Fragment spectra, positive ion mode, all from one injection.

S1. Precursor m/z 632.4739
55.0548	39	C4H7+
57.0704	65	C4H9+
69.0703	71	C5H9+
71.0859	58	C5H11+
81.0701	93	C6H9+
83.0858	78	C6H11+
85.1015	54	C6H13+
95.0856	100	C7H11+
97.0650	36	C6H9O+
97.1013	76	C7H13+
109.1011	59	C8H13+
111.0807	41	C7H11O+
125.0962	86
143.0705	87	C7H11O3+
175.0967	39	C8H15O4+
189.1120	46	C9H17O4+
227.1275	60	C12H19O4+
245.1381	53	C12H21O5+
313.2733	99	C19H37O3+
341.1960	94	C18H29O6+
359.2062	51	C18H31O7+
597.4349	46	C34H61O8+ (H2O + NH3 lost)
Result: Best ion formula, uncertain: C34H66NO9+. Retention 5.9 min.

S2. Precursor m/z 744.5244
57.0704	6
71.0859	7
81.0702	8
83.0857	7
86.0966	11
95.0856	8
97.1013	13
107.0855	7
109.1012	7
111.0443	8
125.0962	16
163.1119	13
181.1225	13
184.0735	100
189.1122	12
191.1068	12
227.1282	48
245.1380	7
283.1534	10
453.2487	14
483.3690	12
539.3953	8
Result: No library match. Formula: undetermined. Small ions: 109.1012 C8H13+, 107.0855 C8H11+, 97.1013 C7H13+, 95.0856 C7H11+, 86.0966 C5H12N+, 83.0857 C6H11+, 81.0702 C6H9+, 71.0859 C5H11+, 57.0704 C4H9+. Retention 5.9 min.

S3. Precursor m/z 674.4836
55.0548	15	C4H7+
57.0704	13	C4H9+
69.0702	12	C5H9+
71.0859	13	C5H11+
81.0701	16	C6H9+
83.0857	60	C6H11+
95.0855	18	C7H11+
97.1013	39	C7H13+
107.0856	12	C8H11+
109.1012	13	C8H13+
111.0805	33	C7H11O+
125.0962	56
157.0861	22	C8H13O3+
175.0966	50	C8H15O4+
189.1122	49	C9H17O4+
213.1123	100	C11H17O4+
227.1280	98	C12H19O4+
383.2066	64
401.2172	51	C20H33O8+
469.3523	29	C27H49O6+
483.3686	28	C28H51O6+
639.4469	15	C36H63O9+ (H2O + NH3 lost)
Result: Best ion formula, uncertain: C36H68NO10+. Retention 5.9 min.

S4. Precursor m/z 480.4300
57.0704	27	C4H9+
69.0703	7	C5H9+
71.0859	32	C5H11+
81.0701	11	C6H9+
83.0858	8	C6H11+
85.1014	22	C6H13+
87.0442	8	C4H7O2+
89.0598	100
95.0857	10	C7H11+
97.1012	9	C7H13+
107.0704	6	C4H11O3+
109.1014	7	C8H13+
123.1169	7	C9H15+
133.0860	49
171.1382	38	C10H19O2+
172.1416	22
177.1123	9
199.1693	40	C12H23O2+
200.1727	32
239.1492	15	C10H23O6+
447.3470	6
463.4004	16	C26H55O6+ (NH3 lost)
Result: [M+NH4]+ of C26H54O6; a weak lead is 2-[2-[2-[2-(2-hexadecoxyethoxy)ethoxy]ethoxy]ethoxy]ethanol, CCCCCCCCCCCCCCCCOCCOCCOCCOCCOCCO or something close to it. Estimated probability 0.51. Retention 6.0 min.
Ranked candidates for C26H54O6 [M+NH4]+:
2-[2-[2-[2-(2-hexadecoxyethoxy)ethoxy]ethoxy]ethoxy]ethanol, CCCCCCCCCCCCCCCCOCCOCCOCCOCCOCCO (0.35)
other (0.65)

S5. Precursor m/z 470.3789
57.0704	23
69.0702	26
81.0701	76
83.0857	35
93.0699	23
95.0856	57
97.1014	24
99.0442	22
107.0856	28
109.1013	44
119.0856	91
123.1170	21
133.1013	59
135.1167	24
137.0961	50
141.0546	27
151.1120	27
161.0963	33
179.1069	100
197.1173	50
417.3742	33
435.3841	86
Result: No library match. Formula: undetermined. Small ions: 135.1167 C10H15+, 123.1170 C9H15+, 119.0856 C9H11+, 109.1013 C8H13+, 107.0856 C8H11+, 97.1014 C7H13+, 95.0856 C7H11+, 93.0699 C7H9+, 83.0857 C6H11+, 81.0701 C6H9+, 69.0702 C5H9+, 57.0704 C4H9+. Retention 5.9 min.

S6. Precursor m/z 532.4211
57.0705	25	C4H9+
67.0547	13	C5H7+
71.0859	19	C5H11+
81.0701	31	C6H9+
83.0857	18	C6H11+
85.1014	14	C6H13+
95.0856	29	C7H11+
97.1013	39	C7H13+
107.0856	17	C8H11+
109.1014	19	C8H13+
121.1013	15
125.0962	50
139.1119	14	C9H15O+
189.1124	44	C9H17O4+
203.1283	14	C10H19O4+
227.1282	100	C12H19O4+
241.1439	28	C13H21O4+
245.1385	51	C12H21O5+
259.1535	16	C13H23O5+
313.2740	15	C19H37O3+
327.2894	63	C20H39O3+
497.3839	76	C29H53O6+ (H2O + NH3 lost)
Result: Best ion formula, uncertain: C29H58NO7+. Retention 5.8 min.

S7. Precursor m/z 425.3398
57.0704	4	C4H9+
69.0703	6	C5H9+
71.0859	4	C5H11+
81.0701	13	C6H9+
83.0857	4	C6H11+
95.0856	12	C7H11+
97.1014	3	C7H13+
107.0856	6	C8H11+
109.1013	10	C8H13+
119.0856	4	C9H11+
121.1012	9
123.1169	7	C9H15+
133.1012	8
135.1169	5	C10H15+
147.1171	4	C11H15+
161.1327	4	C12H17+
173.0964	3	C12H13O+
267.1745	4	C19H23O+
365.3214	4	C27H41+ (C2H4O2 lost)
383.3315	13	C27H43O+ (C2H2O lost)
407.3294	7	C29H43O+ (H2O lost)
425.3415	100	precursor
Result: Composition C29H45O2+; not identified further. This scan alone may not settle the call. Estimated probability 0.97. Retention 5.9 min.

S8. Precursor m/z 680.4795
57.0704	21	C4H9+
81.0701	6	C6H9+
93.0699	5	C7H9+
95.0857	7	C7H11+
99.0441	5
107.0855	4	C8H11+
109.1013	4	C8H13+
119.0854	4
147.1174	4	C11H15+
151.1114	4
327.0777	13	C18H16O4P+
383.1408	32	C22H24O4P+
439.2035	59	C26H32O4P+
440.2065	5
495.2659	100	C30H40O4P+
496.2692	10
551.3289	53	C34H48O4P+
552.3328	6
607.3915	48	C38H56O4P+ (C4H11N lost)
608.3945	7
663.4536	26	C42H64O4P+ (NH3 lost)
664.4621	4
Result: Likely Tris(2,4-di-tert-butylphenyl)phosphate, CC(C)(C)c1ccc(OP(=O)(Oc2ccc(C(C)(C)C)cc2C(C)(C)C)Oc2ccc(C(C)(C)C)cc2C(C)(C)C)c(C(C)(C)C)c1 (C42H63O4P, [M+NH4]+). Estimated probability 0.84. Retention 5.9 min.
Ranked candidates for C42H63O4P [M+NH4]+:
Tris(2,4-di-tert-butylphenyl)phosphate, CC(C)(C)c1ccc(OP(=O)(Oc2ccc(C(C)(C)C)cc2C(C)(C)C)Oc2ccc(C(C)(C)C)cc2C(C)(C)C)c(C(C)(C)C)c1 (0.84)
other (0.16)

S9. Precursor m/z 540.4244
57.0704	9	C4H9+
67.0546	8	C5H7+
71.0859	7	C5H11+
81.0701	28	C6H9+
83.0857	7	C6H11+
93.0700	7	C7H9+
95.0857	17	C7H11+
99.0441	12	C5H7O2+
102.0914	30	C5H12NO+
107.0857	8	C8H11+
109.1012	7	C8H13+
121.1013	6
123.1169	42	C9H15+
133.1011	7
135.1168	8	C10H15+
163.1119	7	C11H15O+
227.1283	9	C12H19O4+
283.2627	52	C18H35O2+
313.2731	7	C19H37O3+
340.3214	100	C21H42NO2+
341.3243	6
540.4272	41	precursor
Result: Ion C31H58NO6+, likely [M+H]+ of C31H57NO6; structure open. Estimated probability 0.78. Retention 5.9 min.
Ranked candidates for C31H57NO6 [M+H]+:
CCCCCCCCCCCCCCCC(=O)OCCN1C(C)(C)CC(OC(=O)CCC(=O)O)CC1(C)C (in silico) (0.18)
other (0.82)

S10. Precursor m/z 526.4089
81.0701	48	C6H9+
83.0857	6	C6H11+
95.0856	11	C7H11+
99.0441	8	C5H7O2+
101.0598	17	C5H9O2+
107.0856	9	C8H11+
109.1013	13	C8H13+
121.1012	13
125.0599	8	C7H9O2+
129.0548	10	C6H9O3+
131.0856	6	C10H11+
135.1168	7	C10H15+
145.1013	6	C11H13+
149.0963	23	C10H13O+
163.1119	16	C11H15O+
167.1069	39	C10H15O2+
181.1228	7	C11H17O2+
191.1068	30	C12H15O2+
209.1174	100	C12H17O3+
227.1280	14	C12H19O4+
465.3574	21	C28H49O5+ (C2H7NO lost)
491.3732	31	C30H51O5+ (H2O + NH3 lost)
Result: Ion C30H56NO6+, likely [M+NH4]+ of C30H52O6; structure open. Estimated probability 0.78. Retention 5.9 min.

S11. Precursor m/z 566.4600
57.0704	11	C4H9+
69.0703	3
71.0859	9	C5H11+
81.0700	8	C6H9+
83.0856	4
85.0762	5
85.1013	5	C6H13+
89.0598	8
93.0701	5	C7H9+
95.0856	8	C7H11+
99.0441	5	C5H7O2+
107.0854	4
109.1012	5	C8H13+
119.0856	3
130.1592	5
133.1013	4
147.1168	4
149.0967	4	C10H13O+
171.1381	100	C10H19O2+
199.1693	68	C12H23O2+
282.2767	4
310.3089	4	C20H40NO+
Result: Ion C30H64NO8+, likely [M+NH4]+ of C30H60O8; structure open. Estimated probability 0.80. Retention 5.9 min.
Ranked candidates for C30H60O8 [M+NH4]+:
CCCCCCCCCC(=O)OCCOCCOCCOCCOCCOCCOCCCCCCCC (0.23)
CCCCCCCCCCOCCOCCOCCOCCOCCOCCOC(=O)CCCCCCC (0.20)
other (0.57)

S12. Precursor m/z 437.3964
57.0704	37	C4H9+
67.0546	35	C5H7+
69.0703	35	C5H9+
71.0859	28	C5H11+
81.0701	79	C6H9+
83.0857	39	C6H11+
85.1014	16	C6H13+
93.0699	17	C7H9+
95.0856	100	C7H11+
97.1013	34	C7H13+
107.0856	23	C8H11+
109.1012	66	C8H13+
111.1169	19	C8H15+
121.1012	34
123.1169	29	C9H15+
133.1013	18
135.1169	22	C10H15+
173.1326	25	C13H17+
401.3408	41
401.3804	19	C28H49O+ (2 H2O lost)
402.3441	31
419.3885	59	C28H51O2+ (H2O lost)
Result: A weak lead: FA 28:2;O, C28H52O3, [M+H]+. Estimated probability 0.57. Retention 5.9 min.

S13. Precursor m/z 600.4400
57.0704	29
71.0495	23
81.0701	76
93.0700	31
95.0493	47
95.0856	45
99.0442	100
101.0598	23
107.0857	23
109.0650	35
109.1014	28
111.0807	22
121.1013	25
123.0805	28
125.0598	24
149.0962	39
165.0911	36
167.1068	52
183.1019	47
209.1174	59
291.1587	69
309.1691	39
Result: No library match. Candidate ion formulas, none certain: C33H63NO6P+ 0.23. Small ions: 109.1014 C8H13+, 107.0857 C8H11+, 95.0856 C7H11+, 93.0700 C7H9+, 81.0701 C6H9+, 57.0704 C4H9+. Retention 5.8 min.

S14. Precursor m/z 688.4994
55.0548	9	C4H7+
57.0704	8	C4H9+
67.0546	10	C5H7+
71.0859	8	C5H11+
81.0701	9	C6H9+
83.0857	16	C6H11+
95.0856	9	C7H11+
97.1013	46	C7H13+
107.0856	13	C8H11+
109.1013	7	C8H13+
125.0961	66
135.0805	7	C9H11O+
153.0911	8	C9H13O2+
171.1017	13	C9H15O3+
189.1122	54	C9H17O4+
227.1280	100	C12H19O4+
228.1313	6
245.1383	8	C12H21O5+
397.2224	34
415.2329	22	C21H35O8+
483.3683	27	C28H51O6+
653.4626	8	C37H65O9+ (H2O + NH3 lost)
Result: Best ion formula, uncertain: C37H70NO10+. Retention 5.9 min.

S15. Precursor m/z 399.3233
57.0705	10	C4H9+
69.0703	10	C5H9+
71.0859	8	C5H11+
81.0701	18	C6H9+
83.0857	9	C6H11+
95.0856	22	C7H11+
97.0649	7	C6H9O+
97.1014	9	C7H13+
107.0857	9	C8H11+
109.1014	13	C8H13+
121.1013	10
123.1168	9	C9H15+
133.1012	11
135.1169	11	C10H15+
147.1170	8	C11H15+
149.1324	7	C11H17+
159.1170	11	C12H15+
363.3270	14
364.3298	8
381.3079	12
381.3513	8
399.3251	100	precursor
Result: Best ion formula, uncertain: C27H43O2+. This scan alone may not settle the call. Estimated probability 0.89. Retention 5.9 min.

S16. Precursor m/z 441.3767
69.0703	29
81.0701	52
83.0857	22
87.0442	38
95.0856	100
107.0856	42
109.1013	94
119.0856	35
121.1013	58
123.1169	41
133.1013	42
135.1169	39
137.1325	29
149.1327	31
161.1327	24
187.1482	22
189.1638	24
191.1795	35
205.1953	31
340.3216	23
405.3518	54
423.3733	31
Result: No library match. Formula: undetermined. Small ions: 161.1327 C12H17+, 149.1327 C11H17+, 137.1325 C10H17+, 135.1169 C10H15+, 123.1169 C9H15+, 119.0856 C9H11+, 109.1013 C8H13+, 107.0856 C8H11+, 95.0856 C7H11+, 87.0442 C4H7O2+, 83.0857 C6H11+, 81.0701 C6H9+, 69.0703 C5H9+. Retention 5.9 min.

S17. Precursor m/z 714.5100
57.0705	27	C4H9+
67.0546	30	C5H7+
81.0701	57	C6H9+
83.0859	27	C6H11+
93.0700	38	C7H9+
95.0493	27	C6H7O+
95.0857	73	C7H11+
97.1014	44	C7H13+
99.0442	57	C5H7O2+
107.0855	31	C8H11+
109.1014	40	C8H13+
125.0961	50
135.1171	26	C10H15+
149.0959	32	C10H13O+
151.1122	27	C10H15O+
153.0912	32	C9H13O2+
167.1072	28	C10H15O2+
183.1020	26	C10H15O3+
189.1120	36	C9H17O4+
213.1123	29	C11H17O4+
227.1280	100	C12H19O4+
509.3818	35	C30H53O6+
Result: Best ion formula, uncertain: C39H72NO10+. Retention 5.9 min.

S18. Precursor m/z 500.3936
57.0704	5	C4H9+
71.0859	5	C5H11+
81.0701	57	C6H9+
83.0493	7	C5H7O+
95.0856	9	C7H11+
97.0649	6	C6H9O+
99.0442	8	C5H7O2+
101.0598	21	C5H9O2+
107.0856	7	C8H11+
109.1013	6	C8H13+
119.0856	6	C9H11+
121.1013	8
129.0547	13	C6H9O3+
145.1013	6	C11H13+
149.0963	21	C10H13O+
163.1120	17	C11H15O+
167.1069	47	C10H15O2+
181.1225	7	C11H17O2+
191.1068	34	C12H15O2+
209.1175	100	C12H17O3+
227.1281	20	C12H19O4+
465.3573	19	C28H49O5+ (H2O + NH3 lost)
Result: Best ion formula, uncertain: C28H54NO6+. This scan alone may not settle the call. Estimated probability 0.79. Retention 5.9 min.

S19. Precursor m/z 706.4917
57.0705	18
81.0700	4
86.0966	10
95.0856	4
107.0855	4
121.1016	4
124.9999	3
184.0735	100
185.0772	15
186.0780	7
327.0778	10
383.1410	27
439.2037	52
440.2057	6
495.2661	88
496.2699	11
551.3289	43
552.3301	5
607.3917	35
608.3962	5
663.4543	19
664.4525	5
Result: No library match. Formula: undetermined. Small ions: 86.0966 C5H12N+, 57.0705 C4H9+. Retention 5.9 min.

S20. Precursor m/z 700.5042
55.0548	27	C4H7+
57.0704	21	C4H9+
67.0546	31	C5H7+
69.0703	32	C5H9+
81.0701	54	C6H9+
83.0857	54	C6H11+
93.0700	27	C7H9+
95.0856	47	C7H11+
97.1013	58	C7H13+
99.0442	32	C5H7O2+
107.0856	29	C8H11+
109.1012	29	C8H13+
121.1013	23
125.0962	71
135.1169	20	C10H15+
171.1380	21	C10H19O2+
189.1123	55	C9H17O4+
199.1694	31	C12H23O2+
213.1121	37	C11H17O4+
227.1280	100	C12H19O4+
337.2735	61	C21H37O3+
495.3689	24	C29H51O6+
Result: Best ion formula, uncertain: C38H70NO10+. Retention 5.9 min.

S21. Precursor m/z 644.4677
57.0705	48	C4H9+
71.0859	41	C5H11+
81.0701	87	C6H9+
83.0859	53	C6H11+
93.0701	39	C7H9+
95.0494	39	C6H7O+
95.0857	100	C7H11+
97.0649	33	C6H9O+
97.1013	40	C7H13+
99.0442	66	C5H7O2+
107.0856	38	C8H11+
109.0650	60	C7H9O+
109.1013	52	C8H13+
111.0806	38	C7H11O+
121.1013	32
123.0805	69
125.0962	47
127.0757	53	C7H11O2+
137.0600	56	C8H9O2+
173.0809	34	C8H13O4+
313.2732	83	C19H37O3+
371.2074	33	C19H31O7+
Result: Ion C35H66NO9+, likely [M+NH4]+ of C35H62O9; structure open. Estimated probability 0.77. Retention 5.9 min.

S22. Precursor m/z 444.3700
57.0705	4
69.0703	4	C5H9+
71.0859	3
81.0701	5	C6H9+
83.0494	5	C5H7O+
83.0857	5	C6H11+
93.0701	8	C7H9+
95.0493	100	C6H7O+
95.0856	8	C7H11+
97.1013	4
107.0857	5	C8H11+
109.1013	6	C8H13+
111.0805	52	C7H11O+
113.0598	11	C6H9O2+
121.1013	5
123.1170	4
135.0806	11	C9H11O+
135.1167	4
153.0912	54	C9H13O2+
425.3424	4
427.3606	7
Result: Best ion formula, uncertain: C25H50NO5+. Estimated probability 0.69. Retention 5.8 min.

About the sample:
Sample origin: Homo sapiens
Mass spectrometer: Q Exactive
Study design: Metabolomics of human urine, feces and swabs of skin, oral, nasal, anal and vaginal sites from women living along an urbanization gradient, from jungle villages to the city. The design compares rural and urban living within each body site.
Material: vagina
Extract: ethanol-water (9:1)
Method: C18 positive ESI, Q Exactive
Clinical group: healthy
Data set: Amerindians UrbanizationGradient
Accession: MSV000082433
